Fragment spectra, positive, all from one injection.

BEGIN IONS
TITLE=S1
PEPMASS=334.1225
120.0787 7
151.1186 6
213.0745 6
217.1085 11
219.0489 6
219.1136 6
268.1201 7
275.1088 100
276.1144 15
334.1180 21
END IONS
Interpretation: Formula candidates: C16H20N3O3S+ (92% of fragment height). tR 94 s.

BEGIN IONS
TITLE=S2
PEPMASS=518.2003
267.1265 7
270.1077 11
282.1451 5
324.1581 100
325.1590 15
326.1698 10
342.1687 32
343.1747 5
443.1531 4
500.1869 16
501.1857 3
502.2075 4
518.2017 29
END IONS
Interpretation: Tentatively Naltrexone-3-glucuronide, O=C(O)C1OC(Oc2ccc3c4c2OC2C(=O)CCC5(O)C(C3)N(CC3CC3)CCC425)C(O)C(O)C1O or a related isomer (C26H31NO10, [M+H]+). Class: Phenanthrenes and derivatives. tR 137 s.
Candidates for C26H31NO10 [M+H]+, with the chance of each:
Naltrexone-3-glucuronide, O=C(O)C1OC(Oc2ccc3c4c2OC2C(=O)CCC5(O)C(C3)N(CC3CC3)CCC425)C(O)C(O)C1O 0.21
O=C(O)C1OC(OC23CCC(=O)C4Oc5c(O)ccc6c5C42CCN(CC2CC2)C3C6)C(O)C(O)C1O (in silico) 0.07
something else 0.72
Fragment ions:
m/z 324.1581 C20H22NO3+ (loss of C6H10O7)
m/z 342.1687 C20H24NO4+ (loss of C6H8O6)
m/z 518.2017 C26H32NO10+ (precursor)

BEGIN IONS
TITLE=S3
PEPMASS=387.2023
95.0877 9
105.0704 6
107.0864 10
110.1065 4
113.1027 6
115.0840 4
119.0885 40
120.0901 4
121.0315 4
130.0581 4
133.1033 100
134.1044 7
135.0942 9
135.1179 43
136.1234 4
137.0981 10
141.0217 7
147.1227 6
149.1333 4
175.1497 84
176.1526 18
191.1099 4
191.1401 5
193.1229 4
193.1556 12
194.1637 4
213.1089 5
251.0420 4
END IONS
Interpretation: Low-mass fragments fit 135.1179 C10H15+, 107.0864 C8H11+, 105.0704 C8H9+. tR 154 s.

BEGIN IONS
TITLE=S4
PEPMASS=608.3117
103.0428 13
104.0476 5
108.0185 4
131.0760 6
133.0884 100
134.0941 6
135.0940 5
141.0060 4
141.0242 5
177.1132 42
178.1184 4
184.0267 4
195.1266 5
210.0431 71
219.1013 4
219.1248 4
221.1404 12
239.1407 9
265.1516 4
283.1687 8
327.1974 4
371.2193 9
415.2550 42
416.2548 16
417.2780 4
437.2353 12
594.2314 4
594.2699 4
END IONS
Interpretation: Tentative composition C24H50NO16+. Another ion of the same compound would help confirm this. tR 170 s.
Fragment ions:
m/z 177.1132 C8H17O4+
m/z 219.1013 C13H15O3+
m/z 219.1248 C10H19O5+
m/z 221.1404 C10H21O5+
m/z 283.1687 C19H23O2+
m/z 415.2550 C18H39O10+ (loss of C6H11NO6)

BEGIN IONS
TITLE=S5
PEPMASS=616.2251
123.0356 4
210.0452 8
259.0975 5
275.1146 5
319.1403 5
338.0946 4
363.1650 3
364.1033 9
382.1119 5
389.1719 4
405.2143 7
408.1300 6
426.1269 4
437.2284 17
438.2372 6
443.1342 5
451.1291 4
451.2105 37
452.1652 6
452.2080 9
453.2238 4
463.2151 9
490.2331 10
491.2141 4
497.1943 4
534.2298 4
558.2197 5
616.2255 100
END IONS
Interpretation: Formula candidates: C33H34N3O9+ (100% of fragment height). tR 173 s.

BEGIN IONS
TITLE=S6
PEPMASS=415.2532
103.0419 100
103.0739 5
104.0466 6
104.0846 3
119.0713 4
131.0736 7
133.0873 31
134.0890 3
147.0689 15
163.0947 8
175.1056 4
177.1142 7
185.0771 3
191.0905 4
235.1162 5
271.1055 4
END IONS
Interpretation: Tentative composition C18H39O10+. This scan alone may not settle the call. Much of the strong signal is not assigned to this ion. tR 175 s.

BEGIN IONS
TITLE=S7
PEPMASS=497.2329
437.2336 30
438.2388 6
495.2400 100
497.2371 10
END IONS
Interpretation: Composition C20H42KO11+; not identified further. Another ion of the same compound would help confirm this. Much of the strong signal is not assigned to this ion. tR 182 s.

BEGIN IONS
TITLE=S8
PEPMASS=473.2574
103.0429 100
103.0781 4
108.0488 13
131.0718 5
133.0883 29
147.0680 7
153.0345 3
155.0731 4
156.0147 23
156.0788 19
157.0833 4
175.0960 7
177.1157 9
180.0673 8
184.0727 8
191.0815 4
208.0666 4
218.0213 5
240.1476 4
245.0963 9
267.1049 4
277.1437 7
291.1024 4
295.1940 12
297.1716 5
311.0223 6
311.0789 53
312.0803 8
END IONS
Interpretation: Tentative composition C20H41O12+. This scan alone may not settle the call. Much of the strong signal is not assigned to this ion. tR 183 s.

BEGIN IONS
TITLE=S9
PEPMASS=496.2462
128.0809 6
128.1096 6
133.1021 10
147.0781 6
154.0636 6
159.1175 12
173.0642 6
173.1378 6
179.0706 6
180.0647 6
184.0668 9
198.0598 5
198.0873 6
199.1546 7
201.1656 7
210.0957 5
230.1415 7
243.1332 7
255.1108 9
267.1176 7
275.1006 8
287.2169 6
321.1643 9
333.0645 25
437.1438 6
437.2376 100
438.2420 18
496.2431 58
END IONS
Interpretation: Low-mass fragments fit 159.1175 C12H15+, 133.1021 C10H13+. tR 185 s.

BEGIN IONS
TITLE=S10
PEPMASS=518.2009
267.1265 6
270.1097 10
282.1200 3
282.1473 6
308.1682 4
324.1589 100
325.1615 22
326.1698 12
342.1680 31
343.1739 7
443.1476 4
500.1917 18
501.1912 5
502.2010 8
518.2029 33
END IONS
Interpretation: Tentatively Naltrexone-3-glucuronide, O=C(O)C1OC(Oc2ccc3c4c2OC2C(=O)CCC5(O)C(C3)N(CC3CC3)CCC425)C(O)C(O)C1O or a related isomer (C26H31NO10, [M+H]+). Class: Phenanthrenes and derivatives. tR 197 s.
Candidates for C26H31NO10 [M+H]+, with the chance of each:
Naltrexone-3-glucuronide, O=C(O)C1OC(Oc2ccc3c4c2OC2C(=O)CCC5(O)C(C3)N(CC3CC3)CCC425)C(O)C(O)C1O 0.21
O=C(O)C1OC(OC23CCC(=O)C4Oc5c(O)ccc6c5C42CCN(CC2CC2)C3C6)C(O)C(O)C1O (in silico) 0.07
something else 0.72
Fragment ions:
m/z 324.1589 C20H22NO3+ (loss of C6H10O7)
m/z 500.1917 C26H30NO9+ (loss of H2O)
m/z 518.2029 C26H32NO10+ (precursor)

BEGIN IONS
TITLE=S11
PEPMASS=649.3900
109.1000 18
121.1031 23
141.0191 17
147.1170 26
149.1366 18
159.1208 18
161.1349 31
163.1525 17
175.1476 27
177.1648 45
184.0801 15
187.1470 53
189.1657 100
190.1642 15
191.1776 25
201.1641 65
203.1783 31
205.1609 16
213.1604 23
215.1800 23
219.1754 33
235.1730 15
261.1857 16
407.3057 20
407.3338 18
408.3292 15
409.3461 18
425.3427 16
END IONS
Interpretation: Tentative composition C36H57O10+. tR 296 s.
Fragment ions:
m/z 109.1000 C8H13+
m/z 141.0191 C6H5O4+
m/z 147.1170 C11H15+
m/z 175.1476 C13H19+
m/z 177.1648 C13H21+
m/z 187.1470 C14H19+
m/z 189.1657 C14H21+
m/z 201.1641 C15H21+
m/z 203.1783 C15H23+
m/z 205.1609 C14H21O+
m/z 215.1800 C16H23+
m/z 219.1754 C15H23O+
m/z 261.1857 C17H25O2+
m/z 409.3461 C29H45O+
m/z 425.3427 C29H45O2+

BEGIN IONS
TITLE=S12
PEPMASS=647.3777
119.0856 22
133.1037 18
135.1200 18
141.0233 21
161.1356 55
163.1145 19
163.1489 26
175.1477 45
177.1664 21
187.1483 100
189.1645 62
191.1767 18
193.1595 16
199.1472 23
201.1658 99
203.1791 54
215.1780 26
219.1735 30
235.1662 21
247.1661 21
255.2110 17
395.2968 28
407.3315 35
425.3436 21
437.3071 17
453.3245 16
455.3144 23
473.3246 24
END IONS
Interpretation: Tentative composition C36H55O10+. tR 299 s.
Fragment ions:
m/z 119.0856 C9H11+
m/z 163.1489 C12H19+
m/z 175.1477 C13H19+
m/z 187.1483 C14H19+
m/z 189.1645 C14H21+
m/z 193.1595 C13H21O+
m/z 199.1472 C15H19+
m/z 201.1658 C15H21+
m/z 203.1791 C15H23+
m/z 215.1780 C16H23+
m/z 219.1735 C15H23O+
m/z 255.2110 C19H27+
m/z 395.2968 C27H39O2+
m/z 407.3315 C29H43O+
m/z 425.3436 C29H45O2+
m/z 437.3071 C29H41O3+
m/z 453.3245 C26H45O6+ (loss of C10H10O4)
m/z 455.3144 C29H43O4+ (loss of C7H12O6)
m/z 473.3246 C29H45O5+ (loss of C7H10O5)

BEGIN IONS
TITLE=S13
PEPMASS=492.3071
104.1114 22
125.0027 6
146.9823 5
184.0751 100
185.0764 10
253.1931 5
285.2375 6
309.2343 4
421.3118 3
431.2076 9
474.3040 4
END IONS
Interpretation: Likely the lipid LPC 16:2 (C24H46NO7P, [M+H]+). tR 326 s.
Fragment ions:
m/z 253.1931 C12H30O3P+

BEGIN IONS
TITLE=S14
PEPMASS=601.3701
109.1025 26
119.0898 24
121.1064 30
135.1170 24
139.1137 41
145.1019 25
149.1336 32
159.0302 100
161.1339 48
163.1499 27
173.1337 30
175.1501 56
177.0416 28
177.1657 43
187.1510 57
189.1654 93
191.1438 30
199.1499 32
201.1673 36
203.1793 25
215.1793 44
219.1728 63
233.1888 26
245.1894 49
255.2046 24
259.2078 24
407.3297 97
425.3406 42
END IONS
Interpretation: Tentative composition C35H53O8+. tR 336 s.
Fragment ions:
m/z 109.1025 C8H13+
m/z 135.1170 C10H15+
m/z 145.1019 C11H13+
m/z 149.1336 C11H17+
m/z 159.0302 C6H7O5+
m/z 161.1339 C12H17+
m/z 163.1499 C12H19+
m/z 173.1337 C13H17+
m/z 175.1501 C13H19+
m/z 177.1657 C13H21+
m/z 189.1654 C14H21+
m/z 191.1438 C13H19O+
m/z 199.1499 C15H19+
m/z 203.1793 C15H23+
m/z 215.1793 C16H23+
m/z 219.1728 C15H23O+
m/z 233.1888 C16H25O+
m/z 245.1894 C17H25O+
m/z 259.2078 C18H27O+
m/z 407.3297 C29H43O+ (loss of C6H10O7)
m/z 425.3406 C29H45O2+ (loss of C6H8O6)

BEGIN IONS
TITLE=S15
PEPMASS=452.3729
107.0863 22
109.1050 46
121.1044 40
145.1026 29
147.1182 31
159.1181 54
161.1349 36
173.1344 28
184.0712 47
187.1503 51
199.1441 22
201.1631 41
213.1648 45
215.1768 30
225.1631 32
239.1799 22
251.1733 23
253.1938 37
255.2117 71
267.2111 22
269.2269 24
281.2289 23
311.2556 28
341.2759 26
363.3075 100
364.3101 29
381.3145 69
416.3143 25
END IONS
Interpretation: Low-mass fragments fit 159.1181 C12H15+, 147.1182 C11H15+, 107.0863 C8H11+. tR 343 s.

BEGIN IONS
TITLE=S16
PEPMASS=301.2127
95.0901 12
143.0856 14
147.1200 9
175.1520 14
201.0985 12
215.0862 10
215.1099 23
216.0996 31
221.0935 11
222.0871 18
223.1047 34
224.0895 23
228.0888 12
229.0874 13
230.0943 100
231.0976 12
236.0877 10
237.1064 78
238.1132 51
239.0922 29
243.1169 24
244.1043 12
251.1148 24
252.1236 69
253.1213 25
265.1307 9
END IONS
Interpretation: Composition C18H30NaO2+; not identified further. Another ion of the same compound would help confirm this. Much of the strong signal is not assigned to this ion. tR 419 s.

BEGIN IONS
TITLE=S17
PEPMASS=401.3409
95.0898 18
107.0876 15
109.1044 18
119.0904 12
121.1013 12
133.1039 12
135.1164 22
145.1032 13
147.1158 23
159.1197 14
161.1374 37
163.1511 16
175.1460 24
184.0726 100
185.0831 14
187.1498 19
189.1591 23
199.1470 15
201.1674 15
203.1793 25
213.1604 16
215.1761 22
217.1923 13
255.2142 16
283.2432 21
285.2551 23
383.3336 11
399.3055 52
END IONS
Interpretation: Mass differences fit H2O to 383.3336. Low-mass fragments fit 121.1013 C9H13+. tR 419 s.

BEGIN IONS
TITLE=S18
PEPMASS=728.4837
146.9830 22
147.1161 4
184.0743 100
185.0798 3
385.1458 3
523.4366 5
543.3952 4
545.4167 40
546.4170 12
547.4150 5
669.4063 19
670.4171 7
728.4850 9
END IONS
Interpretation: Tentative composition C37H72NNaO9P+. Class: Glycerophospholipids. tR 441 s.
Fragment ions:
m/z 669.4063 C34H63NaO9P+ (loss of C3H9N)
m/z 728.4850 C37H72NNaO9P+ (precursor)

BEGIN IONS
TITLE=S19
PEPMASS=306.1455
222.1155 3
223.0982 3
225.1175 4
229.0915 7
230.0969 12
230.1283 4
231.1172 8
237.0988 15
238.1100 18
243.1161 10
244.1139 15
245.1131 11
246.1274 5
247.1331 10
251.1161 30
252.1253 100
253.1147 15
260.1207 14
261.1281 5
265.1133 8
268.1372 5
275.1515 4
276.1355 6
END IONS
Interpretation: Formula candidates: C13H25NO5P+ (50% of fragment height). tR 455 s.

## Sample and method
Source given for the study: animalia
Instrument: maXis
Preparation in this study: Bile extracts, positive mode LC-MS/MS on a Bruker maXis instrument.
Material: bile
Method: positive mode LC-MS/MS, maXis
Data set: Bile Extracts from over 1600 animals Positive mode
Tags: Bile Acids, Animals, Bile Salts
Accession: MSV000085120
